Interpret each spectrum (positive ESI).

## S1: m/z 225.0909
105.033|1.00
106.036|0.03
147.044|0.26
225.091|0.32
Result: Likely Dibenzoylmethane, O=C(CC(=O)c1ccccc1)c1ccccc1 (C15H12O2, [M+H]+). Class: Linear 1,3-diarylpropanoids. Eluted at 18.9 min.
Possible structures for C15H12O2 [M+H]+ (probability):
Dibenzoylmethane, O=C(CC(=O)c1ccccc1)c1ccccc1: 0.75
not listed: 0.25
Assigned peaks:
225.091 = precursor
147.044 = C9H7O2+ (*C(=O)CC(=O)c1ccccc1)
105.033 = C7H5O+ benzoyl

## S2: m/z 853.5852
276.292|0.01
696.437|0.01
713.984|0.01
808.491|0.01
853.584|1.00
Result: The ion is C42H86NaO15+. Another ion of the same compound would help confirm this. Eluted at 18.7 min.

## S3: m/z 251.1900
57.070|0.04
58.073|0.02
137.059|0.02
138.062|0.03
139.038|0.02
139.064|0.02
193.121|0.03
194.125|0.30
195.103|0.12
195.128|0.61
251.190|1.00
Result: Mass differences fit C4H8 to 195.128. Fragments with one fitting formula: 57.070 C4H9+. Eluted at 18.5 min.

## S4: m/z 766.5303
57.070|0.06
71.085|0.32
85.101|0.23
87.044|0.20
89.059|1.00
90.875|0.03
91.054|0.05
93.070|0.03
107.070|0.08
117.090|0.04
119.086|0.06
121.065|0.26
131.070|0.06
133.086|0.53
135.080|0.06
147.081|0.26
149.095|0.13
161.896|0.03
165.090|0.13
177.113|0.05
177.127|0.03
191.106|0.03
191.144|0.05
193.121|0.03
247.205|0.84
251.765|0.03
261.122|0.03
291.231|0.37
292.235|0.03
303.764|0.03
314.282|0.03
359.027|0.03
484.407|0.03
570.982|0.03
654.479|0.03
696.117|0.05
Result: Tentatively CCCCCCCCCc1ccc(OCCOCCOCCOCCOCCOCCOCCOCCOCCOCCOCCOCCO)cc1 or a related isomer (C39H72O13, [M+NH4]+). Eluted at 19.3 min.
Possible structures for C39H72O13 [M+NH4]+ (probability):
CCCCCCCCCc1ccc(OCCOCCOCCOCCOCCOCCOCCOCCOCCOCCOCCOCCO)cc1: 0.33
CCCCCCC(C)(C)c1ccc(OCCOCCOCCOCCOCCOCCOCCOCCOCCOCCOCCOCCO)cc1: 0.04
not listed: 0.63
Assigned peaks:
291.231 = C19H31O2+
247.205 = C17H27O+
177.113 = C8H17O4+
165.090 = C10H13O2+
149.095 = C10H13O+
147.081 = C10H11O+
135.080 = C9H11O+
133.086 = C6H13O3+
131.070 = C6H11O3+
121.065 = C8H9O+
119.086 = C9H11+
107.070 = C4H11O3+
91.054 = C7H7+
89.059 = C4H9O2+
87.044 = C4H7O2+
85.101 = C6H13+
71.085 = C5H11+
57.070 = C4H9+

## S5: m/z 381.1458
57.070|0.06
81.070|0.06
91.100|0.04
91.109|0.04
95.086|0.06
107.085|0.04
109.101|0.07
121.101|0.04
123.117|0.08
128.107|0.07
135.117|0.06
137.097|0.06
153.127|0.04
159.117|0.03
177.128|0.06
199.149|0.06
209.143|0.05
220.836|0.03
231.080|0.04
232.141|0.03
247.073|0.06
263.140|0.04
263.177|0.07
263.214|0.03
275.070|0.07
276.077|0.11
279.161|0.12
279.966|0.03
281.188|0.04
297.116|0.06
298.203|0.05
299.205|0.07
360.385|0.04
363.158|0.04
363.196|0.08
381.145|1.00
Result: The ion is C24H22NaO3+. Another ion of the same compound would help confirm this. Eluted at 18.2 min.

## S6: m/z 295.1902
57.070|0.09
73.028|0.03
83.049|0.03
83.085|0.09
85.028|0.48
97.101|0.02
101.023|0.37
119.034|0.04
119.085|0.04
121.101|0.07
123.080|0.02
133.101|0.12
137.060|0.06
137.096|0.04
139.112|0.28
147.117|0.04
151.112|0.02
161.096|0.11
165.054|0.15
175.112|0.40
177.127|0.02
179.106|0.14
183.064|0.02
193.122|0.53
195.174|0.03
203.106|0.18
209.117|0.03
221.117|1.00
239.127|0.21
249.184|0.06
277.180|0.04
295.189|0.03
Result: Likely formula C17H26O4 ([M+H]+, ion C17H27O4+). Eluted at 20.0 min.
Assigned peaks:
295.189 = precursor
249.184 = C16H25O2+ (CH2O2 lost)
239.127 = C13H19O4+ (C4H8 lost)
221.117 = C13H17O3+ (C4H10O lost)
193.122 = C12H17O2+
179.106 = C11H15O2+
175.112 = C12H15O+
165.054 = C9H9O3+
161.096 = C11H13O+
147.117 = C11H15+
139.112 = C9H15O+
137.060 = C8H9O2+
133.101 = C10H13+
121.101 = C9H13+
101.023 = C4H5O3+
85.028 = C4H5O2+
83.085 = C6H11+
57.070 = C4H9+

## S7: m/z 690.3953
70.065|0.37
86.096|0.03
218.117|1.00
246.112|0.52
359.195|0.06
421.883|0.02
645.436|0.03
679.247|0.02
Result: Ion formula probably C36H56N3O10+. Another ion of the same compound would help confirm this. Eluted at 18.4 min.
Assigned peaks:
359.195 = C20H27N2O4+
246.112 = C14H16NO3+
218.117 = C13H16NO2+
70.065 = C4H8N+

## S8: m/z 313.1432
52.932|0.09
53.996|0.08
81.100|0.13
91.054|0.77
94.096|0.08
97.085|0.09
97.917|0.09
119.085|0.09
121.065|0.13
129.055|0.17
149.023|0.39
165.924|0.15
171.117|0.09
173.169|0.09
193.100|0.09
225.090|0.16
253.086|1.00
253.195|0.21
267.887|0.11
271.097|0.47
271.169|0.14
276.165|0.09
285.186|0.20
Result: Tentatively Benzyl butyl phthalate, CCCCOC(=O)c1ccccc1C(=O)OCc1ccccc1 or a related isomer (C19H20O4, [M+H]+). Eluted at 19.1 min.
Possible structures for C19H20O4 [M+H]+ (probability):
Benzyl butyl phthalate, CCCCOC(=O)c1ccccc1C(=O)OCc1ccccc1: 0.43
not listed: 0.57
Assigned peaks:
271.097 = C16H15O4+ (C3H6 lost)
253.086 = C16H13O3+ (C3H8O lost)
225.090 = C15H13O2+ (C4H8O2 lost)
193.100 = C15H13+
171.117 = C13H15+
149.023 = C8H5O3+
129.055 = C6H9O3+
121.065 = C8H9O+
119.085 = C9H11+
91.054 = C7H7+

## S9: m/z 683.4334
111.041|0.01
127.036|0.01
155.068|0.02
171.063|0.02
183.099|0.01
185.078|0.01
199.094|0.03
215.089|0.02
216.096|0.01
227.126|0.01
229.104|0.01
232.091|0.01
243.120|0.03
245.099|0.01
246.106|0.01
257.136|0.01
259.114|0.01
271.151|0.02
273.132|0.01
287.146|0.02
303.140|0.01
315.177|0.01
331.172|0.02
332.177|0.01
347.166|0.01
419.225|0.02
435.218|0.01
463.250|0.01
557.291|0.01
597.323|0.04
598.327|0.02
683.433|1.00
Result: Tentatively CC(C)CCCCCCc1ccc(OCCOCCOCCOCCOCCOCCOCCOCCOCCOCCO)cc1 or a related isomer (C35H64O11, [M+Na]+). Another ion of the same compound would help confirm this. Eluted at 19.3 min.
Assigned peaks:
683.433 = precursor
597.323 = C29H50NaO11+ (C6H14 lost)
557.291 = C26H46NaO11+
463.250 = C20H40NaO10+
419.225 = C18H36NaO9+
331.172 = C14H28NaO7+
315.177 = C14H28NaO6+
303.140 = C12H24NaO7+
287.146 = C12H24NaO6+
271.151 = C12H24NaO5+
259.114 = C10H20NaO6+
257.136 = C11H22NaO5+
245.099 = C9H18NaO6+
243.120 = C10H20NaO5+
229.104 = C9H18NaO5+
227.126 = C10H20NaO4+
215.089 = C8H16NaO5+
199.094 = C8H16NaO4+
185.078 = C7H14NaO4+
183.099 = C8H16NaO3+
171.063 = C6H12NaO4+
155.068 = C6H12NaO3+
127.036 = C4H8NaO3+
111.041 = C4H8NaO2+

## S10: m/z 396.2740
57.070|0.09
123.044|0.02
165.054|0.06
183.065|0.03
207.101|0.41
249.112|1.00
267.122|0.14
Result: Ion formula probably C22H38NO5+. Some main peaks are unassigned, so the spectrum may be mixed. Eluted at 19.6 min.

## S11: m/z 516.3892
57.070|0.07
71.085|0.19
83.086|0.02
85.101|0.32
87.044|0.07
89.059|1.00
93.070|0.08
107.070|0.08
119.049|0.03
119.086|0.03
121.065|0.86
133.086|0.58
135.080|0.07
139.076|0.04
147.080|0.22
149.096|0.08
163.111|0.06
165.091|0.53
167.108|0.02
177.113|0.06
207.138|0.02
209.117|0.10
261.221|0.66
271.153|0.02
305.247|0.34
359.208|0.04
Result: Tentatively CCCCCCCCCCc1ccc(OCCOCCOCCOCCOCCOCCO)cc1 or a related isomer (C28H50O7, [M+NH4]+). Eluted at 19.8 min.
Possible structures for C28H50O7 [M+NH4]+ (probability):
CCCCCCCCCCc1ccc(OCCOCCOCCOCCOCCOCCO)cc1: 0.30
CCCCCCCC(C)(C)c1ccc(OCCOCCOCCOCCOCCOCCO)cc1 (in silico): 0.03
not listed: 0.67
Assigned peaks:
261.221 = C18H29O+
209.117 = C12H17O3+
165.091 = C10H13O2+
163.111 = C11H15O+
149.096 = C10H13O+
147.080 = C10H11O+
135.080 = C9H11O+
121.065 = C8H9O+
107.070 = C4H11O3+
93.070 = C7H9+
87.044 = C4H7O2+
85.101 = C6H13+
71.085 = C5H11+
57.070 = C4H9+

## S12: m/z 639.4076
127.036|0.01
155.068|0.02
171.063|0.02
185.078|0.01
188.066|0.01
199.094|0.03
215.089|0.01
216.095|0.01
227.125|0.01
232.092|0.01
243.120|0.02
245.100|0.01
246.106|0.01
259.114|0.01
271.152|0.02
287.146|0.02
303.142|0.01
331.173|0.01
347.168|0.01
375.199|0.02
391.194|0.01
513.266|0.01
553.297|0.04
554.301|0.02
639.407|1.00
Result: Likely formula C33H60O10 ([M+Na]+, ion C33H60NaO10+). Eluted at 19.3 min.
Assigned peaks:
639.407 = precursor
553.297 = C27H46NaO10+ (C6H14 lost)
513.266 = C24H42NaO10+
391.194 = C16H32NaO9+
375.199 = C16H32NaO8+
347.168 = C14H28NaO8+
331.173 = C14H28NaO7+
303.142 = C12H24NaO7+
287.146 = C12H24NaO6+
271.152 = C12H24NaO5+
259.114 = C10H20NaO6+
245.100 = C9H18NaO6+
243.120 = C10H20NaO5+
227.125 = C10H20NaO4+
215.089 = C8H16NaO5+
199.094 = C8H16NaO4+
185.078 = C7H14NaO4+
171.063 = C6H12NaO4+
155.068 = C6H12NaO3+
127.036 = C4H8NaO3+

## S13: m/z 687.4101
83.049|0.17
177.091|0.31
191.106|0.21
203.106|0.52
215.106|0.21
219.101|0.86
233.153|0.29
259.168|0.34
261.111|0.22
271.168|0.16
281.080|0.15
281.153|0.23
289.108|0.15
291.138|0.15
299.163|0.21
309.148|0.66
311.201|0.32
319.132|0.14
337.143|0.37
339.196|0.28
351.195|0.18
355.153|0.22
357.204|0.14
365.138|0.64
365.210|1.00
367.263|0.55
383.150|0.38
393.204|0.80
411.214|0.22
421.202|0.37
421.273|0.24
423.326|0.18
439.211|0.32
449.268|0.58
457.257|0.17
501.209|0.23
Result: Fragments with one fitting formula: 83.049 C5H7O+. Eluted at 18.2 min.

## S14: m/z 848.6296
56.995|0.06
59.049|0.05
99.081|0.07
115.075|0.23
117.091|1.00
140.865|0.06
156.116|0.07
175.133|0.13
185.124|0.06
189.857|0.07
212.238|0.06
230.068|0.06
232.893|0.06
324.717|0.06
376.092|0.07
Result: Likely CC(O)COC(C)COC(C)COC(C)COC(C)COC(C)COC(C)COC(C)COC(C)COC(C)COC(C)COC(C)COC(C)COC(C)CO (C42H86O15, [M+NH4]+). Eluted at 18.7 min.
Possible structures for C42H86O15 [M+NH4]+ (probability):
CC(O)COC(C)COC(C)COC(C)COC(C)COC(C)COC(C)COC(C)COC(C)COC(C)COC(C)COC(C)COC(C)COC(C)CO: 0.73
not listed: 0.27
Assigned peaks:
212.238 = C14H30N+
175.133 = C9H19O3+
117.091 = C6H13O2+
115.075 = C6H11O2+
99.081 = C6H11O+
59.049 = C3H7O+

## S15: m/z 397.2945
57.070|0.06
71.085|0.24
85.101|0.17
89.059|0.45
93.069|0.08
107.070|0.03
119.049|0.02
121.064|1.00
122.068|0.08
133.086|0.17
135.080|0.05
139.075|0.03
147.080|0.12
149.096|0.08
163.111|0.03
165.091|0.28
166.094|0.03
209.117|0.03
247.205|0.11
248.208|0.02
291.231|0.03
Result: Tentatively nonoxynol 4, CCCCCCCCCc1ccc(OCCOCCOCCOCCO)cc1 or a related isomer (C23H40O5, [M+H]+). Eluted at 19.5 min.
Possible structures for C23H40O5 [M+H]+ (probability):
CCCCCCC(C)(C)c1ccc(OCCOCCOCCOCCO)cc1: 0.17
nonoxynol 4, CCCCCCCCCc1ccc(OCCOCCOCCOCCO)cc1: 0.15
not listed: 0.68
Assigned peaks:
247.205 = C17H27O+
165.091 = C10H13O2+
149.096 = C10H13O+
147.080 = C10H11O+
135.080 = C9H11O+
121.064 = C8H9O+
93.069 = C7H9+
85.101 = C6H13+
71.085 = C5H11+
57.070 = C4H9+

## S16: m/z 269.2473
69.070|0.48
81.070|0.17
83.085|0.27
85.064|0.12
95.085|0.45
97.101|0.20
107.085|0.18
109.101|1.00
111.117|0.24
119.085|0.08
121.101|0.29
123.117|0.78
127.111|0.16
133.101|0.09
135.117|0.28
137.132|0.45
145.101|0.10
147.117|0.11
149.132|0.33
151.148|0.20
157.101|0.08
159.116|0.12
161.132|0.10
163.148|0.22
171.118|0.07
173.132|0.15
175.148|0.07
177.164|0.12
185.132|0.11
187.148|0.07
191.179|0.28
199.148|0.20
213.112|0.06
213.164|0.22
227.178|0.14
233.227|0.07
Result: Likely formula C17H32O2 ([M+H]+, ion C17H33O2+). Eluted at 19.0 min.
Possible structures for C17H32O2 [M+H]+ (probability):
CC(O)CC1C(C)(O)CCC2C(C)(C)CCCC21C: 0.16
not listed: 0.84
Assigned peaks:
233.227 = C17H29+ (2 H2O lost)
191.179 = C14H23+ (C3H10O2 lost)
151.148 = C11H19+
147.117 = C11H15+
137.132 = C10H17+
135.117 = C10H15+
133.101 = C10H13+
127.111 = C8H15O+
123.117 = C9H15+
121.101 = C9H13+
119.085 = C9H11+
111.117 = C8H15+
109.101 = C8H13+
107.085 = C8H11+
97.101 = C7H13+
95.085 = C7H11+
85.064 = C5H9O+
83.085 = C6H11+
81.070 = C6H9+
69.070 = C5H9+

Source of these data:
Species: Ostreopsis
Acquired on: LTQ Orbitrap Elite
Sample: extract: PPL solid phase extraction at pH 8; material: culture supernatant
Data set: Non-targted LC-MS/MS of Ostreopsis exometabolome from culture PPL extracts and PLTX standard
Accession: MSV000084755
